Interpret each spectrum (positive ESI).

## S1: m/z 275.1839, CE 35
67.0538 64 C5H7+
81.0695 76 C6H9+
95.0487 38 C6H7O+
95.0850 100 C7H11+
105.0693 47 C8H9+
119.0851 49 C9H11+
137.0602 37
202.0611 40
-> Likely formula C14H26O5 ([M+H]+, ion C14H27O5+). A better scan would help confirm this. The spectrum may be mixed. Elutes at 2.4 min.

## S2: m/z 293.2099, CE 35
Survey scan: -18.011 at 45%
95.0850 80 C7H11+
101.0591 87 C5H9O2+
104.0009 52
105.0695 57 C8H9+
123.0801 52 C8H11O+
144.0802 92
151.1110 100 C10H15O+
246.7817 58
275.1985 87 C18H27O2+
293.2099 54 precursor
-> Tentative composition C18H29O3+. Elutes at 2.4 min.
Candidates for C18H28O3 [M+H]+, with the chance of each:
Mueggelone, CCC=CCC1OC1C=CC1CCCCCCCC(=O)O1: 0.34
10-OPDA, CCC=CCC1C=CC(=O)C1CCCCCCCC(=O)O: 0.04
something else: 0.62

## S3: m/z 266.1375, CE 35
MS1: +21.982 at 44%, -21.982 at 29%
60.9079 7
63.9059 7
97.9655 7
100.0751 100 C5H10NO+
107.0486 29 C7H7O+
118.0855 9 C5H12NO2+
155.0020 7
229.2846 8
248.1638 11
-> Tentative composition C14H20NO4+. Elutes at 2.4 min.

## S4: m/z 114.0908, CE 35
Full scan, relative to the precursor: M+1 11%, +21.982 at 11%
51.9870 5
55.0539 9 C4H7+
69.0695 17 C5H9+
71.9014 6
72.0804 11 C4H10N+
79.0537 10 C6H7+
80.0184 6
114.0907 100 precursor
-> Likely formula C6H11NO ([M+H]+, ion C6H12NO+). Elutes at 2.4 min.
Candidates, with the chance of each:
Caprolactam, OC1=NCCCCC1 as [M+H]+: 0.30
Aminocaproic acid, NCCCCCC(=O)O as [M+H-H2O]+: 0.23
something else: 0.47

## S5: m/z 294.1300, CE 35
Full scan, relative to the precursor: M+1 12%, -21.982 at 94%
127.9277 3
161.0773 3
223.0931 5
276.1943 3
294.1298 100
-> Tentative composition C13H21NNaO5+. A better scan would help confirm this. Elutes at 2.5 min.

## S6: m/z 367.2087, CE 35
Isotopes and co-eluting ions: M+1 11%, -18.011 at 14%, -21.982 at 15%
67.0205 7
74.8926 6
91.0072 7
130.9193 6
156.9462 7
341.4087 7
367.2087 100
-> Tentative composition C18H32NaO6+. A better scan would help confirm this. Elutes at 2.5 min.

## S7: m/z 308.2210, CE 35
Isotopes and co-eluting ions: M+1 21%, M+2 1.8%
69.0696 37 C5H9+
81.0694 64 C6H9+
93.0695 59 C7H9+
111.0801 43 C7H11O+
117.9880 43
133.1004 36 C10H13+
217.9176 39
254.1244 39
275.1997 100
293.2205 52
-> Ion formula C18H30NO3+; adduct and structure open. Elutes at 2.5 min.

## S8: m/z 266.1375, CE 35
56.9396 8
73.9328 9
84.9745 9
100.0752 100 C5H10NO+
107.0486 29 C7H7O+
135.0421 9
159.0128 10
219.9248 11
-> Tentative composition C14H20NO4+. Elutes at 2.5 min.

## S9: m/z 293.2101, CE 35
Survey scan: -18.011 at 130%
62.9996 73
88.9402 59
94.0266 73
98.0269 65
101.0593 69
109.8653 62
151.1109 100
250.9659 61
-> Tentative composition C18H29O3+. A better scan would help confirm this. Much of the strong signal is not assigned to this ion. Elutes at 2.5 min.

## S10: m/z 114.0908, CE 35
55.0176 7 C3H3O+
55.0540 9 C4H7+
69.0694 21 C5H9+
72.0805 10 C4H10N+
79.0539 11 C6H7+
86.0597 12 C4H8NO+
114.0908 100 precursor
-> Ion formula C6H12NO+; adduct and structure open. A better scan would help confirm this. Elutes at 2.5 min.

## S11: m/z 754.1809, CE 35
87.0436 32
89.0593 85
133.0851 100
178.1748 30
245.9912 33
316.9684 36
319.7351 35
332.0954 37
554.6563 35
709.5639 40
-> No confident formula. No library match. Elutes at 2.5 min.

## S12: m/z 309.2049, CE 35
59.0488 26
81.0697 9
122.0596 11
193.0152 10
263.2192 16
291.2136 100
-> Ion formula C18H29O4+; adduct and structure open. A better scan would help confirm this. The spectrum may be mixed. Elutes at 2.5 min.

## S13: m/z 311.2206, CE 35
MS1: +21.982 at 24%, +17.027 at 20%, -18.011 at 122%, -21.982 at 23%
59.0602 66
69.0696 50 C5H9+
81.0695 60 C6H9+
93.0695 55 C7H9+
95.0853 48 C7H11+
102.1417 46
111.0798 57 C7H11O+
125.0956 47 C8H13O+
243.9536 48
275.1997 100 C18H27O2+
-> Tentative composition C18H31O4+. Elutes at 2.5 min.

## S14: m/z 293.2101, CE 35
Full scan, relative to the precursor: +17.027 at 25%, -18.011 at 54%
87.0577 43
88.8955 41
95.0244 41
95.0850 64 C7H11+
101.0592 71 C5H9O2+
107.0849 40 C8H11+
137.0453 100
151.1109 69 C10H15O+
244.8334 38
275.1994 83 C18H27O2+
-> Tentative composition C18H29O3+. Elutes at 2.5 min.

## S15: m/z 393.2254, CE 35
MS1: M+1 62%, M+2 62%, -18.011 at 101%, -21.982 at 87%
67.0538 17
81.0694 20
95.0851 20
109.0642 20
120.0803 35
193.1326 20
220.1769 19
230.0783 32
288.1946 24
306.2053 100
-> No confident formula. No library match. Elutes at 2.6 min.

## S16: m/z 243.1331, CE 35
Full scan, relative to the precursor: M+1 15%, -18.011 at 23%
62.0596 15 C2H8NO+
70.0647 11 C4H8N+
84.0440 18 C4H6NO+
94.9474 11
98.0596 16 C5H8NO+
108.9318 11
128.0700 100 C6H10NO2+
129.0732 19
221.7625 12
-> Tentative composition C11H19N2O4+. Elutes at 2.6 min.

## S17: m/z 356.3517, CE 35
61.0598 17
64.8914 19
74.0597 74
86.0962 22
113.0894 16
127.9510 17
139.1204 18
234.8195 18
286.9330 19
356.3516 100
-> Ion formula C22H46NO2+; adduct and structure open. A better scan would help confirm this. Elutes at 2.6 min.

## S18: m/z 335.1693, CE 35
120.0800 100 C8H10N+
156.9077 76
187.0772 71
232.1151 83
-> Likely formula C16H22N4O4 ([M+H]+, ion C16H23N4O4+). A better scan would help confirm this. The spectrum may be mixed. Elutes at 2.7 min.

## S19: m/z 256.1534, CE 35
67.0685 10
70.0648 41 C4H8N+
72.0805 20 C4H10N+
84.0440 11 C4H6NO+
89.0592 100 C4H9O2+
115.0861 39
133.0854 51 C6H13O3+
139.0858 14
167.0804 11
239.1481 50
-> Ion formula C13H22NO4+; adduct and structure open. A better scan would help confirm this. The spectrum may be mixed. Elutes at 2.7 min.

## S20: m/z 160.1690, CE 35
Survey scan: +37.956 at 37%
57.0695 11 C4H9+
58.0648 40 C3H8N+
63.0633 8
63.0833 8
63.0873 7
92.0520 9
93.0362 7
100.0750 8
100.1116 100 C6H14N+
160.1689 32 precursor
-> Likely formula C9H21NO ([M+H]+, ion C9H22NO+). A better scan would help confirm this. Elutes at 2.7 min.

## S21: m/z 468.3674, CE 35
73.0280 15 C3H5O2+
89.0592 57
90.0627 8
133.0853 31
158.1164 9 C8H16NO2+
172.1320 8 C9H18NO2+
177.1113 11
283.1744 9
312.2159 14 C17H30NO4+
468.3669 100 precursor
-> Tentative composition C27H50NO5+. The spectrum may be mixed. Elutes at 2.7 min.

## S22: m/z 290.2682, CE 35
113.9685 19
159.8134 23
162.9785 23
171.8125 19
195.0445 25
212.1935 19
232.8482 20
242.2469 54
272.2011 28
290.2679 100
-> Likely formula C16H35NO3 ([M+H]+, ion C16H36NO3+). Elutes at 2.7 min.

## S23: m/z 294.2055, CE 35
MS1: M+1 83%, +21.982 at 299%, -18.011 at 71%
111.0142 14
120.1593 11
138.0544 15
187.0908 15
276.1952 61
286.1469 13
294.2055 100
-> Mass differences fit H2O to 276.1952. No confident formula. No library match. Elutes at 2.7 min.

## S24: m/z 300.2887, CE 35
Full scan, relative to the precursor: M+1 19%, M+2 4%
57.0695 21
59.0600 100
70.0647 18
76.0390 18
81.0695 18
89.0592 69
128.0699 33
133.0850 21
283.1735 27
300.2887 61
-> Ion formula C18H38NO2+; adduct and structure open. A better scan would help confirm this. Elutes at 2.7 min.

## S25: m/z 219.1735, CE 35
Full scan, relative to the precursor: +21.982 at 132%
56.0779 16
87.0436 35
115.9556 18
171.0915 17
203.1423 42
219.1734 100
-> Tentative composition C15H23O+. Elutes at 2.7 min.

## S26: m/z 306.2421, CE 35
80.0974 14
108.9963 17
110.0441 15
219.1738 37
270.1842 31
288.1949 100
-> Ion formula C19H32NO2+; adduct and structure open. A better scan would help confirm this. Elutes at 2.7 min.

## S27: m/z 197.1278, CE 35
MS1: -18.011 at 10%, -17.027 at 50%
51.9417 8
54.0613 10
68.0492 10 C4H6N+
69.8881 8
70.0648 62 C4H8N+
85.8835 11
98.0595 100 C5H8NO+
-> Likely formula C10H16N2O2 ([M+H]+, ion C10H17N2O2+). Elutes at 2.7 min.
Candidates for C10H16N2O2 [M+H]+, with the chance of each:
Akodionine, CC(C)C1NC(=O)N2C(=O)CCCC12: 0.18
something else: 0.82

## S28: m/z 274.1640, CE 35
74.0598 45 C3H8NO+
75.9793 47
128.0701 100 C6H10NO2+
138.0541 48 C7H8NO2+
156.0654 52 C7H10NO3+
197.0911 63
201.1013 51
213.1115 55 C11H17O4+
223.7740 44
257.0905 80
-> Tentative composition C13H24NO5+. A better scan would help confirm this. The spectrum may be mixed. Elutes at 2.7 min.

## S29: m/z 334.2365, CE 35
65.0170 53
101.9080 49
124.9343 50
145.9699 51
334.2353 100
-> Tentative composition C20H32NO3+. Much of the strong signal is not assigned to this ion. Elutes at 2.7 min.

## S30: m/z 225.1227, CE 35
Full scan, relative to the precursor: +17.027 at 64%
53.8995 21
55.9933 19
63.0598 17
70.0646 100 C4H8N+
90.0685 18
98.0595 57 C5H8NO+
104.8792 16
126.0543 30 C6H8NO2+
132.9513 17
212.8036 17
-> Tentatively Enallylpropymal, C=CCC1(C(C)C)C(=O)NC(=O)N(C)C1=O (C11H16N2O3, [M+H]+). A better scan would help confirm this. Elutes at 2.8 min.
Candidates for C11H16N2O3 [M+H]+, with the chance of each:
Enallylpropymal, C=CCC1(C(C)C)C(=O)NC(=O)N(C)C1=O: 0.54
O=CC1CCCN1C(=O)C1CCCN1C=O: 0.03
something else: 0.43

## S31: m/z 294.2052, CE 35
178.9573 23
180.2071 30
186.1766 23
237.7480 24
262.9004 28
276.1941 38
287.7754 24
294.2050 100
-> Ion formula C17H28NO3+; adduct and structure open. Elutes at 2.8 min.

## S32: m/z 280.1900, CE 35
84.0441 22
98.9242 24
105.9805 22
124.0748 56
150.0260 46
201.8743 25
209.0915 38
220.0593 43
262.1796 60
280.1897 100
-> Tentative composition C16H26NO3+. The spectrum may be mixed. Elutes at 2.8 min.

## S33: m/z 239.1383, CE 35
70.0648 17 C4H8N+
83.0600 23 C4H7N2+
89.0592 100
124.9385 13
133.0852 18
221.1353 63
-> Tentative composition C12H19N2O3+. Elutes at 2.8 min.

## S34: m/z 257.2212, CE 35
57.0695 14 C4H9+
59.9782 6
70.0647 62 C4H8N+
112.0750 14 C6H10NO+
116.0700 100 C5H10NO2+
142.0857 9 C7H12NO2+
163.9380 6
173.0916 11
257.2216 19 precursor
-> Tentative composition C14H29N2O2+. The spectrum may be mixed. Elutes at 2.8 min.

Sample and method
Instrument: Obitrap ID-X Tribrid
Method: HILIC, positive ESI, metabolomics
Run type: pooled QC
Sample: material: Bone
Study: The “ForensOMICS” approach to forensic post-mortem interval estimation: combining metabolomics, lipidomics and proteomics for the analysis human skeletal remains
